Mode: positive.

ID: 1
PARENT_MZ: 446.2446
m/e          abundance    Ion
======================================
84.080       10           C5H10N+
97.038       10
104.051      23
129.103      26           C6H13N2O+
130.084      23
141.102      10           C7H13N2O+
147.111      32
158.062      13
173.125      11
175.090      13           C7H15N2OS+
187.071      10           C7H11N2O4+
209.128      10           C11H17N2O2+
212.099      15
226.152      35           C6H20N5O4+
234.083      10           C6H12N5O5+
235.117      23           C11H15N4O2+
244.165      100          C11H22N3O3+
245.170      10
271.108      11
298.134      10
315.200      17
316.119      9            C14H22NO5S+
Result: Ion C19H36N5O5S+, likely [M+H]+ of C19H35N5O5S; structure open. A better scan would help confirm this. RT = 0.5 min.
Candidates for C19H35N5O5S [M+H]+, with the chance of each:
  CSCCC(N)C(=O)NC(C)C(=O)N1CCCC1C(=O)NC(CCCCN)C(=O)O (in silico), p=0.19
  none of these, p=0.81

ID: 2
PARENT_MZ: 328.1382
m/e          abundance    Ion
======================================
103.054      22           C8H7+
105.067      11
107.052      9
110.074      11
112.085      7
120.080      100          C8H10N+
127.048      8
131.051      9
132.081      14           C9H10N+
133.076      11
142.045      8
162.091      7            C10H12NO+
166.085      17           C9H12NO2+
171.076      8
197.085      7
201.088      7
208.114      8
210.086      7
210.994      9
213.058      8
223.154      7
264.122      18           C14H18NO4+
Result: Ion C15H22NO7+, likely [M+H]+ of C15H21NO7; structure open. Class: Carboxylic acids and derivatives. A better scan would help confirm this. RT = 0.8 min

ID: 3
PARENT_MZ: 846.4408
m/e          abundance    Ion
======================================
119.085      12           C9H11+
135.077      4
281.138      6            C15H21O5+
415.210      28           C24H31O6+
437.193      100          C26H29O6+
438.198      8
Result: Best ion formula, uncertain: C48H64NO12+. Another ion of the same compound would help confirm this. RT = 6.2 min

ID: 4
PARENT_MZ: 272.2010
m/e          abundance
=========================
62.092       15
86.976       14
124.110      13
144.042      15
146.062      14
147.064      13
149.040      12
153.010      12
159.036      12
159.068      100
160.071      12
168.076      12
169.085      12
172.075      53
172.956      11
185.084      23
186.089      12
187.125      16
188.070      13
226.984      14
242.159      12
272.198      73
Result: Ion C18H26NO+, likely [M+H]+ of C18H25NO; structure open. Much of the strong signal is not assigned to this ion. RT = 6.3 min

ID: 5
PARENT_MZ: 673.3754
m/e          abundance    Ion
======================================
169.046      8            C6H10NaO4+
205.017      9            C3H9O10+
294.971      10
315.106      59
327.284      10
338.263      10
352.106      10
357.186      10
376.242      12
381.259      49
382.203      14
404.130      10
423.147      11
475.210      9            C20H36NaO11+
503.242      13           C22H40NaO11+
504.257      9
527.320      24
528.330      14
553.255      9
622.101      9
671.642      10
673.377      100          C32H58NaO13+ (precursor)
Result: Best ion formula, uncertain: C32H58NaO13+. RT = 6.9 min.
Candidates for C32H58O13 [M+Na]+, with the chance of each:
  Rha-Rha-C10-C10, CCCCCCCC(CC(=O)O)OC(=O)CC(CCCCCCC)OC1OC(C)C(O)C(O)C1OC1OC(C)C(O)C(O)C1O, p=0.38
  CCCCCC(C)C(CC(=O)O)OC(=O)CC(OC1OC(C)C(O)C(O)C1OC1OC(C)C(O)C(O)C1O)C(C)CCCCC, p=0.05
  CCCCCCCC(CC(=O)O)OC(=O)CC(CCCCCCC)OC1OC(C)C(O)C(OC2OC(C)C(O)C(O)C2O)C1O, p=0.04
  none of these, p=0.53

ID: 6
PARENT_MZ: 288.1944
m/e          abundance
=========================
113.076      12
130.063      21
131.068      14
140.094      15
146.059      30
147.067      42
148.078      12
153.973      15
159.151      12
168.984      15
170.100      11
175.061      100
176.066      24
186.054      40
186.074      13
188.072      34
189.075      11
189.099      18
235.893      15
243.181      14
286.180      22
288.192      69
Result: Best ion formula, uncertain: C18H26NO2+. RT = 7.8 min

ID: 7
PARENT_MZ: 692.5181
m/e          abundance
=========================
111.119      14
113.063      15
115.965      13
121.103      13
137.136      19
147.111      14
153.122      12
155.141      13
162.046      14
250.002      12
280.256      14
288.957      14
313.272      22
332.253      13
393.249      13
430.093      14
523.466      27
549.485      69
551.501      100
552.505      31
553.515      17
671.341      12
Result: Best ion formula, uncertain: C37H75NO8P+. RT = 8.1 min

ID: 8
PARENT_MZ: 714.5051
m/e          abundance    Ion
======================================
95.089       16
97.069       13
109.100      12           C8H13+
121.105      13
123.117      12           C9H15+
139.143      13
140.962      14
164.007      17
266.258      13
282.276      18           C18H36NO+
283.182      13
312.261      13
421.056      16
464.785      12
476.654      12
523.475      14
549.480      16
575.504      100          C37H67O4+
576.517      33
577.519      93           C37H69O4+
705.432      12
712.502      17
Result: A weak lead: PS O-33:2, C39H74NO9P, [M+H-H2O]+. RT = 8.3 min

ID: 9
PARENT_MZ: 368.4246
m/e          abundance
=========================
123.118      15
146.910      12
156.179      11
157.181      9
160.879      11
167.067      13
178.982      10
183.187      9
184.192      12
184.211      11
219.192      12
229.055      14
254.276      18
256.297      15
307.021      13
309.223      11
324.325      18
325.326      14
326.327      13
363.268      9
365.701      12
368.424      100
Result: Best ion formula, uncertain: C25H54N+. Much of the strong signal is not assigned to this ion. RT = 8.3 min

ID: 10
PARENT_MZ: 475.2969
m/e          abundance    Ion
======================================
53.039       14           C4H5+
91.051       14
121.064      15           C8H9O+
164.118      12
176.069      15
185.073      12
195.137      12
209.007      12
219.099      11
251.047      74
252.048      19
252.957      11
307.110      100          C16H20O4P+
308.109      13
308.154      11
309.113      13
360.032      12
363.172      73           C20H28O4P+
381.191      13
449.311      14
472.321      19
473.305      12
Result: Best ion formula, uncertain: C28H44O4P+. RT = 8.4 min.
Candidates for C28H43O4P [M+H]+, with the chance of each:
  CC(C)(C)CC(C)(C)c1ccc(OP(=O)(O)Oc2ccc(C(C)(C)CC(C)(C)C)cc2)cc1, p=0.32
  bis(2,4-ditert-butylphenyl) hydrogen phosphate, CC(C)(C)c1ccc(OP(=O)(O)Oc2ccc(C(C)(C)C)cc2C(C)(C)C)c(C(C)(C)C)c1, p=0.09
  bis(4-tert-butylphenyl) 2-ethylhexyl phosphate, CCCCC(CC)COP(=O)(Oc1ccc(C(C)(C)C)cc1)Oc1ccc(C(C)(C)C)cc1, p=0.05
  bis(4-octylphenyl) hydrogen phosphate, CCCCCCCCc1ccc(OP(=O)(O)Oc2ccc(CCCCCCCC)cc2)cc1, p=0.04
  none of these, p=0.50

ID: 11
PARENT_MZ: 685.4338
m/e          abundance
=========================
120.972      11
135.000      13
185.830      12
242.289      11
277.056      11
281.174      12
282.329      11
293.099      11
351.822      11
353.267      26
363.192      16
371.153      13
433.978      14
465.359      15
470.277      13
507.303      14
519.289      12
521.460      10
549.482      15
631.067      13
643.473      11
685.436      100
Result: Ion formula C42H63NaO4P+; adduct and structure open. Another ion of the same compound would help confirm this. RT = 8.5 min

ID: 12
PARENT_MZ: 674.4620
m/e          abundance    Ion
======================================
162.081      13
202.174      14
219.174      28           C15H23O+
267.121      78           C14H19O5+
268.125      20
269.135      14
323.185      100          C18H27O5+
324.191      40
343.191      14           C21H27O4+
409.072      16
415.173      42
416.180      29
416.232      14
433.183      34           C23H29O8+
434.184      19
471.236      64
471.304      18
472.245      14
489.250      44           C27H37O8+
489.338      14           C26H49O8+
527.301      79
545.303      39
Result: Best ion formula, uncertain: C39H64NO8+. Another ion of the same compound would help confirm this. RT = 8.6 min

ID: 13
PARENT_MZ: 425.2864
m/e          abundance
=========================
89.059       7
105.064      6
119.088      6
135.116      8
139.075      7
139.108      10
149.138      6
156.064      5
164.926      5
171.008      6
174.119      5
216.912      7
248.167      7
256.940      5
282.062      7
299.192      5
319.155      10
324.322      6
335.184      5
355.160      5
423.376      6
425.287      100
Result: Best ion formula, uncertain: C22H42NaO6+. A better scan would help confirm this. RT = 8.6 min

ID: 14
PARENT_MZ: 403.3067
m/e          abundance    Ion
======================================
99.004       9
101.066      10
110.005      9
132.985      5
135.007      5
137.850      8
142.064      8
169.049      8            C8H9O4+
171.137      100          C10H19O2+
171.178      10
173.168      9
189.171      10
232.935      10
294.964      9
390.158      8
Result: Tentatively Triethylene glycol bis(2-ethylhexanoate), CCCCC(CC)C(=O)OCCOCCOCCOC(=O)C(CC)CCCC or a related isomer (C22H42O6, [M+H]+). A better scan would help confirm this. RT = 8.6 min.
Candidates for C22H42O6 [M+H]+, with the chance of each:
  Triethylene glycol bis(2-ethylhexanoate), CCCCC(CC)C(=O)OCCOCCOCCOC(=O)C(CC)CCCC, p=0.27
  2-[2-[2-(2-ethylhexanoyloxy)ethoxy]ethoxy]ethyl octanoate, CCCCCCCC(=O)OCCOCCOCCOC(=O)C(CC)CCCC, p=0.03
  none of these, p=0.70

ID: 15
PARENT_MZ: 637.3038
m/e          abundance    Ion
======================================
147.118      21
157.114      7
233.186      7
295.117      8
302.879      7
324.702      7
336.828      7
337.025      33
389.253      7
393.088      27           C15H23O8P2+
394.089      13
407.104      7            C16H25O8P2+
449.157      9
469.114      7            C21H27O8P2+
470.111      12
525.178      43           C25H35O8P2+
526.183      12
581.242      100          C29H43O8P2+
582.249      58
583.249      17
619.396      8
637.309      29           C33H51O8P2+ (precursor)
Result: Best ion formula, uncertain: C33H51O8P2+. RT = 8.7 min.
Candidates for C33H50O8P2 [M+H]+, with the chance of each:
  CC(C)(C)c1ccc(OP2(=O)OCC3(CO2)COP(=O)(Oc2ccc(C(C)(C)C)cc2C(C)(C)C)OC3)c(C(C)(C)C)c1, p=0.47
  none of these, p=0.53

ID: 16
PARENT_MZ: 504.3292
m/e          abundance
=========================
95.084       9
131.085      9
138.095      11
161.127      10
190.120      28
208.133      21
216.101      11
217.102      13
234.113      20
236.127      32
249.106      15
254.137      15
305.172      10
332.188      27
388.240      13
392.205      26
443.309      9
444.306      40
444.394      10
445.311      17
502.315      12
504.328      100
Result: Mass differences fit C2H4O2 to 444.306. By mass alone: 131.085 C10H11+. No formula scored well. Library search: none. RT = 8.8 min

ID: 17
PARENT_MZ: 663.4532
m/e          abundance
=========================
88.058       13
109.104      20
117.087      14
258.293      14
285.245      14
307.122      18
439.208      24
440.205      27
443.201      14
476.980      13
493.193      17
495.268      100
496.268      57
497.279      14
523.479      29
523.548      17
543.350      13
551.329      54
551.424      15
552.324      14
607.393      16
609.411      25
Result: Tentatively Tris(2,4-di-tert-butylphenyl)phosphate, CC(C)(C)c1ccc(OP(=O)(Oc2ccc(C(C)(C)C)cc2C(C)(C)C)Oc2ccc(C(C)(C)C)cc2C(C)(C)C)c(C(C)(C)C)c1 or a related isomer (C42H63O4P, [M+H]+). Much of the strong signal is not assigned to this ion. RT = 8.8 min

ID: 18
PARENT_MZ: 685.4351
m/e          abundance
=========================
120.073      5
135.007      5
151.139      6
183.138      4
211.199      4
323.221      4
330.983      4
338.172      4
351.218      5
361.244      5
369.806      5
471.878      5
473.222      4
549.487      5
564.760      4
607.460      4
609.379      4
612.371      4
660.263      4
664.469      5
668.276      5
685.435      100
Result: Best ion formula, uncertain: C42H63NaO4P+. Another ion of the same compound would help confirm this. RT = 8.9 min

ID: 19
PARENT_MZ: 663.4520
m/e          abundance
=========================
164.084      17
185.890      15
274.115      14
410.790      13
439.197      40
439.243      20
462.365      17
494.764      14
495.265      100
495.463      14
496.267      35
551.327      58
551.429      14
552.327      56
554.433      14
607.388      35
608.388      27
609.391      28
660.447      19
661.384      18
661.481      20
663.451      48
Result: Ion C42H64O4P+, likely [M+H]+ of C42H63O4P; structure open. RT = 9.3 min

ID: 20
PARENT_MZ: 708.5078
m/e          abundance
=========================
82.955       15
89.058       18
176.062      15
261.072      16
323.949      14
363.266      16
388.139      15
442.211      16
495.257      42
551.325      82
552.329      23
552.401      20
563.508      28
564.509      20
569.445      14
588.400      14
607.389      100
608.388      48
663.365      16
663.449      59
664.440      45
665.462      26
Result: Mass differences fit C2H7N to 663.449. By mass alone: 89.058 C4H9O2+. Often a marker: 89.058 (polyethylene glycol unit); isomers are possible. No formula scored well. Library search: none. RT = 9.4 min

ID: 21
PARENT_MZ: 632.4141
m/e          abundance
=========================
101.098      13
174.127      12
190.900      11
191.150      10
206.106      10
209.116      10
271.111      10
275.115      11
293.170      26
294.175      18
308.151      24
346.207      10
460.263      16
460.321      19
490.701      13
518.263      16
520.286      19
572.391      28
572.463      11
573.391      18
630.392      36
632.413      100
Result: Mass differences fit C2H4O2 to 572.391. By mass alone: 174.127 C12H16N+. No formula scored well. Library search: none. RT = 9.5 min

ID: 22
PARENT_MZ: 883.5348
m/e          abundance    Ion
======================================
144.066      15
162.075      37
188.095      14
215.074      13           C6H15O8+
217.079      13
221.033      18           C9H11NaO3P+
249.886      17
472.245      16
528.302      18
548.156      13
549.489      44           C35H65O4+
550.488      21
551.501      21
576.490      13
577.516      35
587.348      14           C32H53NaO6P+
613.903      15
619.279      14           C27H49NaO12P+
623.074      14
718.529      15
879.577      14
883.533      100          C45H81NaO13P+ (precursor)
Result: Best ion formula, uncertain: C45H81NaO13P+. Another ion of the same compound would help confirm this. RT = 9.5 min

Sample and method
Organism: Pseudomonas aeruginosa
Instrument: maXis
Preparation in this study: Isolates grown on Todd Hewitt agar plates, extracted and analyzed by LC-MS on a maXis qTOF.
Medium: Todd Hewitt agar
Material: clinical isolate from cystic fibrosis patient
Title: CF Strains Todd Hewitt Agar
